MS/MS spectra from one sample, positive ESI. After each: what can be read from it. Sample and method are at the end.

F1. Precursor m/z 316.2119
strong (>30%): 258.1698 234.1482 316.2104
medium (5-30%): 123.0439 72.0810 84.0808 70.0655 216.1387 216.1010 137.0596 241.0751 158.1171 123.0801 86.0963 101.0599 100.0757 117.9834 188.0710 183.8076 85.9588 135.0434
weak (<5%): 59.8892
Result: Best ion formula, uncertain: C16H30NO5+. A better scan would help confirm this. Retention 154 s.
Peak formulas, by exact mass: 70.0655: C4H8N+ | 72.0810: C4H10N+ | 84.0808: C5H10N+ | 86.0963: C5H12N+ | 100.0757: C5H10NO+ | 101.0599: C5H9O2+ | 123.0439: C7H7O2+ | 123.0801: C8H11O+ | 135.0434: C8H7O2+ | 137.0596: C8H9O2+ | 158.1171: C8H16NO2+ | 216.1387: C14H18NO+ | 234.1482: C14H20NO2+ loss of C2H10O3 | 258.1698: C13H24NO4+ loss of C3H6O | 316.2104: C16H30NO5+ (precursor)

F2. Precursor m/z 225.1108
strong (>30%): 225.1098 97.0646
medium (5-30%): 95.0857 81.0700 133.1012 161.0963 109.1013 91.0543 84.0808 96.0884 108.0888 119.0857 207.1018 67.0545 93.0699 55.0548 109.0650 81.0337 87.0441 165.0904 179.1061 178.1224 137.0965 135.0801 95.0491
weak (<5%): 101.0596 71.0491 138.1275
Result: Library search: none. No confident formula. Precursor loses CH2O2 to 179.1061, C2H4O2 to 165.0904, C5H8O4 to 93.0699. Fragments with one fitting formula: 137.0965 C9H13O+, 135.0801 C9H11O+, 133.1012 C10H13+, 119.0857 C9H11+, 109.1013 C8H13+, 109.0650 C7H9O+, 101.0596 C5H9O2+, 97.0646 C6H9O+, 95.0857 C7H11+, 95.0491 C6H7O+, 93.0699 C7H9+, 91.0543 C7H7+, 87.0441 C4H7O2+, 84.0808 C5H10N+, 81.0700 C6H9+, 81.0337 C5H5O+, 71.0491 C4H7O+, 67.0545 C5H7+, 55.0548 C4H7+. Possible markers: 91.0543 (benzyl or tropylium), 84.0808 (lysine or pipecolate immonium). Retention 155 s.

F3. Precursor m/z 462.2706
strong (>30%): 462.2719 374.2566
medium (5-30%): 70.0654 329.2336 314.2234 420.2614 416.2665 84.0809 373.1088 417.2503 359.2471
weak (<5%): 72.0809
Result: Best ion formula, uncertain: C23H36N5O5+. A better scan would help confirm this. Retention 154 s.
Peak formulas, by exact mass: 70.0654: C4H8N+ | 72.0809: C4H10N+ | 84.0809: C5H10N+ | 314.2234: C19H28N3O+ | 374.2566: C22H34N2O3+• | 416.2665: C22H34N5O3+ loss of CH2O2 | 417.2503: C22H33N4O4+ loss of CH3NO | 420.2614: C21H34N5O4+ loss of C2H2O | 462.2719: C23H36N5O5+ (precursor)

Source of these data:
Sample origin: Mus musculus
Mass spectrometer: Q Exactive
Sleep: ad libitum
Material: stool
Latitude and longitude as deposited: 42.06 N, 87.67 W
Treatment: MV
Time: surgery
Strain: C57BL/6N
Method: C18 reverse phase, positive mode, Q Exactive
Extract: methanol-water (1:1)
Data set: ONR Primary - Stool
